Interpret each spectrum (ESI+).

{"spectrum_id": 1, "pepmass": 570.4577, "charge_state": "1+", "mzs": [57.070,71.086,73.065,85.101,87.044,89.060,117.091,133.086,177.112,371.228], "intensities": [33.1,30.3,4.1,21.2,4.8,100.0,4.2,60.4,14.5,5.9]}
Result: Tentatively CCCCCCCCCCCCCOCCOCCOCCOCCOCCOCCOCCOCCO or a related isomer (C29H60O9, [M+NH4]+). Likely class: Organooxygen compounds. RT 6.1 min.
Ranked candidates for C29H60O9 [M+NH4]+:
CCCCCCCCCCCCCOCCOCCOCCOCCOCCOCCOCCOCCO: 41%
CC(C)CCCCCCCCCCOCCOCCOCCOCCOCCOCCOCCOCCO: 10%
other: 49%
Peak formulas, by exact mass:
57.070 C4H9+
71.086 C5H11+
73.065 C4H9O+
85.101 C6H13+
87.044 C4H7O2+
89.060 C4H9O2+
117.091 C6H13O2+
133.086 C6H13O3+
177.112 C8H17O4+
371.228 C16H35O9+ (C13H29N lost)

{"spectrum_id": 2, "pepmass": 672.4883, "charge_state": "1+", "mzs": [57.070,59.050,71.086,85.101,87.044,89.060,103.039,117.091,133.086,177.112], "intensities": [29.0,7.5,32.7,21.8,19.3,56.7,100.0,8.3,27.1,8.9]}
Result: Tentatively CCCCCCCCCCCCCOCCOCCOCCOCCOCCOCCOCCOCCOCCOCC(=O)O or a related isomer (C33H66O12, [M+NH4]+). Likely class: Carboxylic acids and derivatives. RT 6.1 min.
Ranked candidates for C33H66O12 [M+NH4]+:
CCCCCCCCCCCCCOCCOCCOCCOCCOCCOCCOCCOCCOCCOCC(=O)O: 52%
other: 48%
Peak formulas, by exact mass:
57.070 C4H9+
59.050 C3H7O+
71.086 C5H11+
85.101 C6H13+
87.044 C4H7O2+
89.060 C4H9O2+
103.039 C4H7O3+
117.091 C6H13O2+
133.086 C6H13O3+
177.112 C8H17O4+

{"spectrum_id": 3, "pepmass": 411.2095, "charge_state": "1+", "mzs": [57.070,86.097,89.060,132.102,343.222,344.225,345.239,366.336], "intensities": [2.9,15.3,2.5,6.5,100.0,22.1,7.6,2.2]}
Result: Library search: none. Formula: undetermined. By mass alone: 132.102 C6H14NO2+, 86.097 C5H12N+. Possible markers: 86.097 (leucine or isoleucine immonium). RT 6.2 min.

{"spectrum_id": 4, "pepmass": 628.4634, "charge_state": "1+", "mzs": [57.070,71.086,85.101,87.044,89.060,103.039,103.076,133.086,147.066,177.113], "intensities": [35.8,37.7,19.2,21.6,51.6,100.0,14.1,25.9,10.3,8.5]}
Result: Tentatively CCCCCCCCCCCCCOCCOCCOCCOCCOCCOCCOCCOCCOCC(=O)O or a related isomer (C31H62O11, [M+NH4]+). RT 6.1 min.
Ranked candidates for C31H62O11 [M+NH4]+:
CCCCCCCCCCCCCOCCOCCOCCOCCOCCOCCOCCOCCOCC(=O)O: 58%
other: 42%
Peak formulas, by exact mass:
57.070 C4H9+
71.086 C5H11+
85.101 C6H13+
87.044 C4H7O2+
89.060 C4H9O2+
103.039 C4H7O3+
103.076 C5H11O2+
133.086 C6H13O3+
147.066 C6H11O4+
177.113 C8H17O4+

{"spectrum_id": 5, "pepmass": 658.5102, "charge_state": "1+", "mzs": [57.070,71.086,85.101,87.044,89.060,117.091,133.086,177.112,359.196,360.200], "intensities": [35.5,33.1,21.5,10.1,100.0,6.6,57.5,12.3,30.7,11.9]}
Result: Likely formula C33H68O11 ([M+NH4]+, ion C33H72NO11+). Likely class: Organooxygen compounds. RT 6.1 min.
Ranked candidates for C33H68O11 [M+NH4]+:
C13-Alcohol-10-ethoxylate, CCCCCCCCCCCCCOCCOCCOCCOCCOCCOCCOCCOCCOCCOCCO: 23%
CC(C)CCCCCCCCCCOCCOCCOCCOCCOCCOCCOCCOCCOCCOCCO: 5%
other: 72%
Peak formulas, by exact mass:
57.070 C4H9+
71.086 C5H11+
85.101 C6H13+
87.044 C4H7O2+
89.060 C4H9O2+
117.091 C6H13O2+
133.086 C6H13O3+
177.112 C8H17O4+

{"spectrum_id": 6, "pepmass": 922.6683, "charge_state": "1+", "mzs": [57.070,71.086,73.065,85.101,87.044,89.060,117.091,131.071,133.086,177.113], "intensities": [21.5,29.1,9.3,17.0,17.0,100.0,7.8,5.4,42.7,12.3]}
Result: Tentatively CCCCCCCCCCCCCOCCOCCOCCOCCOCCOCCOCCOCCOCCOCCOCCOCCOCCOCCOCCOCCO or a related isomer (C45H92O17, [M+NH4]+). RT 6.0 min.
Ranked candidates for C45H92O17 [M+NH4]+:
CCCCCCCCCCCCCOCCOCCOCCOCCOCCOCCOCCOCCOCCOCCOCCOCCOCCOCCOCCOCCO: 33%
CC(C)CCCCCCCCCCOCCOCCOCCOCCOCCOCCOCCOCCOCCOCCOCCOCCOCCOCCOCCOCCO: 9%
other: 58%
Peak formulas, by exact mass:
57.070 C4H9+
71.086 C5H11+
73.065 C4H9O+
85.101 C6H13+
87.044 C4H7O2+
89.060 C4H9O2+
117.091 C6H13O2+
131.071 C6H11O3+
133.086 C6H13O3+
177.113 C8H17O4+

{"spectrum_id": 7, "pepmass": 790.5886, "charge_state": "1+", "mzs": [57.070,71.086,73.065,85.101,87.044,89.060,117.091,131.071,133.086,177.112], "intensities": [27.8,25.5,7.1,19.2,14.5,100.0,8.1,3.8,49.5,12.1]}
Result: Likely formula C39H80O14 ([M+NH4]+, ion C39H84NO14+). Likely class: Organooxygen compounds. RT 6.1 min.
Ranked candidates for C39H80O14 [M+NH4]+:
CCCCCCCCCCCCCOCCOCCOCCOCCOCCOCCOCCOCCOCCOCCOCCOCCOCCO: 26%
CC(C)CCCCCCCCCCOCCOCCOCCOCCOCCOCCOCCOCCOCCOCCOCCOCCOCCO: 5%
other: 69%
Peak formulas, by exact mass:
57.070 C4H9+
71.086 C5H11+
73.065 C4H9O+
85.101 C6H13+
87.044 C4H7O2+
89.060 C4H9O2+
117.091 C6H13O2+
133.086 C6H13O3+
177.112 C8H17O4+

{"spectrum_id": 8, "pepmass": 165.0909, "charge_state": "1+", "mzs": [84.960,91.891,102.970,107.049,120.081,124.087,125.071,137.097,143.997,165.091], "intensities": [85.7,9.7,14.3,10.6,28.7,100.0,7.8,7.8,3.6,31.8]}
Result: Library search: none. Formula: undetermined. By mass alone: 137.097 C9H13O+, 125.071 C6H9N2O+, 124.087 C6H10N3+, 120.081 C8H10N+, 107.049 C7H7O+. Possible markers: 120.081 (phenylalanine immonium). RT 6.0 min.

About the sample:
Organism: Homo sapiens
Acquired on: Q Exactive
Study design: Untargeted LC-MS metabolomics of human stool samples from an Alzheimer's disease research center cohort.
Sample: material: stool
Title: U19 Stanford ADRC Samples
Tags: metabolomics, stool samples
